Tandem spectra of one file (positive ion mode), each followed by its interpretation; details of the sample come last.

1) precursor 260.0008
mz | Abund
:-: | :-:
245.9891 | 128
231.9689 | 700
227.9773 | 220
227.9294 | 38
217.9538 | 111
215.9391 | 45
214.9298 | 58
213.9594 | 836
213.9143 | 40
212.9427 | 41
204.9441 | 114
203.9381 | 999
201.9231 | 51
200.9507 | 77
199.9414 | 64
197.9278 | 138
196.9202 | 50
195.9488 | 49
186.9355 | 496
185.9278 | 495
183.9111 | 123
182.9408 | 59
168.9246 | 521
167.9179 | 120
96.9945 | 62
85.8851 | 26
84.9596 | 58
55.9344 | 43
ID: Reads as inorganic or metal-containing ion. Retention time: 13.1 min.

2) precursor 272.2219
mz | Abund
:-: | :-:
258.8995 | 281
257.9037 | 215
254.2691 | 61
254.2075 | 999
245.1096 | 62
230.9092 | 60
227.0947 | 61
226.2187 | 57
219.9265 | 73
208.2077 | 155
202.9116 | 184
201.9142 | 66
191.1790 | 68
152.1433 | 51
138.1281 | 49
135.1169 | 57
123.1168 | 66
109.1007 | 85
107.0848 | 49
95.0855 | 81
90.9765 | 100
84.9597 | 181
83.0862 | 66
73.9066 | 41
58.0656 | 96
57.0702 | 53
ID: Composition C15H30NO3+; not identified further. Retention time: 13.1 min.

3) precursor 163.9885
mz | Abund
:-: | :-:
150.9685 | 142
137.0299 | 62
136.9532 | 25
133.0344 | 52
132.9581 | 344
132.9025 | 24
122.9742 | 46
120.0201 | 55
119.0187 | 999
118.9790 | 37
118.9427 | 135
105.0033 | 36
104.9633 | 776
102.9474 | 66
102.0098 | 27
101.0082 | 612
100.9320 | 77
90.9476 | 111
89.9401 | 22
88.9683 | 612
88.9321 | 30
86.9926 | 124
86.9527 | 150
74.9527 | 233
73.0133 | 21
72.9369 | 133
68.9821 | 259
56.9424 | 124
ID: Reads as inorganic or metal-containing ion. Retention time: 13.2 min.

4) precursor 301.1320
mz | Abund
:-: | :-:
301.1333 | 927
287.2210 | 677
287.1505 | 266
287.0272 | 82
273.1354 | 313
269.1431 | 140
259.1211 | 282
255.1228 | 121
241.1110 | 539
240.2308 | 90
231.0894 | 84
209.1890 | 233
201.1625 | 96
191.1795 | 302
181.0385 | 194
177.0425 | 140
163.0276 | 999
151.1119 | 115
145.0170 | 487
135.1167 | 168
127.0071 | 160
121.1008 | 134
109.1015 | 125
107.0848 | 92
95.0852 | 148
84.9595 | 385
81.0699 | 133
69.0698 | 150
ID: Losses from the precursor: C2H2O to 259.1211, C2H4O2 to 241.1110. Retention time: 13.1 min.

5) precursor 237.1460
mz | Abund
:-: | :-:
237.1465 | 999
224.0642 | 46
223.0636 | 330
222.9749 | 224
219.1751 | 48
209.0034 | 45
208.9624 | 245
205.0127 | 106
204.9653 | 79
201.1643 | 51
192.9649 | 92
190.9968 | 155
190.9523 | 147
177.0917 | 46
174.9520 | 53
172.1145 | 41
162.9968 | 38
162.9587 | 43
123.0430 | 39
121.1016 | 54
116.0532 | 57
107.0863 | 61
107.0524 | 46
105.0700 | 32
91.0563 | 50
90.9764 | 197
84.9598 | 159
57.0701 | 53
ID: Reads as siloxane background ion. Retention time: 13.1 min.

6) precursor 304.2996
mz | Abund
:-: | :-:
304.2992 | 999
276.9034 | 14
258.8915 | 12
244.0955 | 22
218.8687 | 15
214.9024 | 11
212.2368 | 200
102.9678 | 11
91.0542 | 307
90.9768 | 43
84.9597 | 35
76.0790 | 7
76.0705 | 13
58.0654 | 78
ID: Tentatively Benzododecinium, CCCCCCCCCCCC[N+](C)(C)Cc1ccccc1 or a related isomer (C21H38N, [M]+). The call may need more than this one scan. Retention time: 13.1 min.
Fragment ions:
304.2992 precursor
212.2368 C14H30N+
91.0542 C7H7+
58.0654 C3H8N+
Candidates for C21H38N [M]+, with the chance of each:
Benzododecinium, CCCCCCCCCCCC[N+](C)(C)Cc1ccccc1: 60%
something else: 40%

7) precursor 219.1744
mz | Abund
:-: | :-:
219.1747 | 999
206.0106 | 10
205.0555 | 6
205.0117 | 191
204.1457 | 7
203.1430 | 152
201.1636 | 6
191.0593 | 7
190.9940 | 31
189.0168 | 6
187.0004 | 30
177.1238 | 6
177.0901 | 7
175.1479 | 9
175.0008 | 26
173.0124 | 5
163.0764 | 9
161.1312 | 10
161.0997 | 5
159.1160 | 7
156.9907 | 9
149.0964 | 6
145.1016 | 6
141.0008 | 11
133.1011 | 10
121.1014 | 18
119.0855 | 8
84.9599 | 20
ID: Tentative composition C15H23O+. Retention time: 13.1 min.

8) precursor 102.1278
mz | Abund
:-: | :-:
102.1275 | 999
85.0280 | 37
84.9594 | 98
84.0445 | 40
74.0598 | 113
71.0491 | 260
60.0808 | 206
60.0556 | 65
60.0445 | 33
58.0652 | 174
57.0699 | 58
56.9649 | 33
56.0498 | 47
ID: Composition C6H16N+; not identified further. Retention time: 13.2 min.

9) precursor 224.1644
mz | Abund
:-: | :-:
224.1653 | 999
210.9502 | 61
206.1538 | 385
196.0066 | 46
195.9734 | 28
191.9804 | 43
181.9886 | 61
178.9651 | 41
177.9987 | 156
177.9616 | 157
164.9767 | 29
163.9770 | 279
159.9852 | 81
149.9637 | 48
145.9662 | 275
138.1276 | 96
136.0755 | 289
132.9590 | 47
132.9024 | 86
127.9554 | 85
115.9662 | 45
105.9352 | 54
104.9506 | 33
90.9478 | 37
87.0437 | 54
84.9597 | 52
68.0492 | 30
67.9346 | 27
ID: C13H22NO2+; most likely C13H21NO2 as [M+H]+. No structure assigned. Retention time: 13.1 min.

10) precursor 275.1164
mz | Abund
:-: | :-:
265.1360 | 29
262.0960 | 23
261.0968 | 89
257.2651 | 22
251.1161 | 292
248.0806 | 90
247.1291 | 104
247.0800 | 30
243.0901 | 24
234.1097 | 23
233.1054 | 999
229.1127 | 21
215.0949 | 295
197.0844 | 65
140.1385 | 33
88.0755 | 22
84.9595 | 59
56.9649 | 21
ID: Losses from the precursor: C2H2O to 233.1054, C2H4O2 to 215.0949. Retention time: 13.2 min.

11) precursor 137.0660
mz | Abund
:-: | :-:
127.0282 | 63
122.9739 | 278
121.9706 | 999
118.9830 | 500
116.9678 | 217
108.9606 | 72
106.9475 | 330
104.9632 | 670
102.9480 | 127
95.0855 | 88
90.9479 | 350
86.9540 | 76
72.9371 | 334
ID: Reads as inorganic or metal-containing ion. Retention time: 13.1 min.

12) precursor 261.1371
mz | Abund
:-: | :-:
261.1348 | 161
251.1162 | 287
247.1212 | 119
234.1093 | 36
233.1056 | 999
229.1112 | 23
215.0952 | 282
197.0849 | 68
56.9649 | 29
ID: Reads as metal adduct ion. Retention time: 13.2 min.

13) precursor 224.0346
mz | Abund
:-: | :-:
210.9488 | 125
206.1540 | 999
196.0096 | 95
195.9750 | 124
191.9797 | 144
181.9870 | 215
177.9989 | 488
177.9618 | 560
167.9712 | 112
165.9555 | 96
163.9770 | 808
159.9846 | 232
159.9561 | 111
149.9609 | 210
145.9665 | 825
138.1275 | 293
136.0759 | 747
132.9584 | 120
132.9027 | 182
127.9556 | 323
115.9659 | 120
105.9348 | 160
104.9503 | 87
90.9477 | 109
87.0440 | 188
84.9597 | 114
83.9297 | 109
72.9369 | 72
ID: Reads as inorganic or metal-containing ion. Retention time: 13.1 min.

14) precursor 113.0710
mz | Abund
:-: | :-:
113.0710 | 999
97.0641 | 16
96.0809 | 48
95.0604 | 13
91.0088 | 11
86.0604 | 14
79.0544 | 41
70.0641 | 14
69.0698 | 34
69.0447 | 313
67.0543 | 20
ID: [M+H]+ of C5H8N2O; best candidate, uncertain: OCCn1ccnc1. Retention time: 13.2 min.
Fragment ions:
113.0710 precursor
95.0604 C5H7N2+
86.0604 C4H8NO+
70.0641 C4H8N+
69.0447 C3H5N2+
Candidates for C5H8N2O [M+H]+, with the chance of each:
OCCn1ccnc1: 57%
something else: 43%

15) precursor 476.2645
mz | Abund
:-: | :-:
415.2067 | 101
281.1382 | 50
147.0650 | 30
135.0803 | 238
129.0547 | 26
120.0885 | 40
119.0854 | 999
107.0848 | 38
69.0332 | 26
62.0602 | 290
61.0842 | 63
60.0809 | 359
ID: Candidate ion formulas, none certain: C26H38NO7+ 0.84. Assuming C26H38NO7+: assigned ions: 281.1382 C15H21O5+, 135.0803 C9H11O+, 119.0854 C9H11+. Retention time: 13.0 min.

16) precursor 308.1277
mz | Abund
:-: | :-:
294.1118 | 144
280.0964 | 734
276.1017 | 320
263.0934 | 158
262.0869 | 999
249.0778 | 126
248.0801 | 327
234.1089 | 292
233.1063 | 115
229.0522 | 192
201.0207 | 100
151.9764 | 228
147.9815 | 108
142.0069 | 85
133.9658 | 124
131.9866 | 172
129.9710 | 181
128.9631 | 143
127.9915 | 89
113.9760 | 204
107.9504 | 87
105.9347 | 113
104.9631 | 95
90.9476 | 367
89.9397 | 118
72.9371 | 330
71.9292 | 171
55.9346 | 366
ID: Reads as iron adduct ion (FeC12H28O5+). Retention time: 13.2 min.

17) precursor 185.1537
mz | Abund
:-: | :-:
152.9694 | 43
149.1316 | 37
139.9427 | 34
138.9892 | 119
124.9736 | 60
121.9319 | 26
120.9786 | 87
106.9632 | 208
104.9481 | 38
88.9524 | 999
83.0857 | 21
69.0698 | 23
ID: Tentative composition C11H21O2+. Some main peaks are unassigned, so the spectrum may be mixed. Retention time: 13.1 min.

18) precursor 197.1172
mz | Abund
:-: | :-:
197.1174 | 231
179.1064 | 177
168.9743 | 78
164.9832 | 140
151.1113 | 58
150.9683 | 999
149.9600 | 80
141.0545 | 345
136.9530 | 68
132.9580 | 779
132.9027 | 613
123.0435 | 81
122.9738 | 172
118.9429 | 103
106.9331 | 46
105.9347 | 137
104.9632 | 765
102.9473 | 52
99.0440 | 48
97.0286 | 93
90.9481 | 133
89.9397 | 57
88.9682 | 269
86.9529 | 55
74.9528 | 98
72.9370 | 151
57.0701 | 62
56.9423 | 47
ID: Tentative composition C11H17O3+. The call may need more than this one scan. Some main peaks are unassigned, so the spectrum may be mixed. Retention time: 13.1 min.

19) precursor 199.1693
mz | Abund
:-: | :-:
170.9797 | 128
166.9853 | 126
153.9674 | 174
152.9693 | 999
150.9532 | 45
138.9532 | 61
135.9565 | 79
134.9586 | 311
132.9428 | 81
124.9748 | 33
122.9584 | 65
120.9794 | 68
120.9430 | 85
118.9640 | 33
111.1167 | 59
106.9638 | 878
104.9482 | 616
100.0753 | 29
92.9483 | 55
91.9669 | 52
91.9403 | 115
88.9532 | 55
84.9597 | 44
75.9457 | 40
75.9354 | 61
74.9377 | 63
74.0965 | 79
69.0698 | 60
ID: Composition C12H23O2+; not identified further. Another ion of the same compound would help confirm this. Some main peaks are unassigned, so the spectrum may be mixed. Retention time: 13.1 min.

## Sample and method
Organism or sample type: Mus musculus
Mass spectrometer: Q Exactive HF
Study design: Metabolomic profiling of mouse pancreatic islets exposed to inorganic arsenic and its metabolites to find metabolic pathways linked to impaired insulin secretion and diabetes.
Material: pancreatic islets
Project: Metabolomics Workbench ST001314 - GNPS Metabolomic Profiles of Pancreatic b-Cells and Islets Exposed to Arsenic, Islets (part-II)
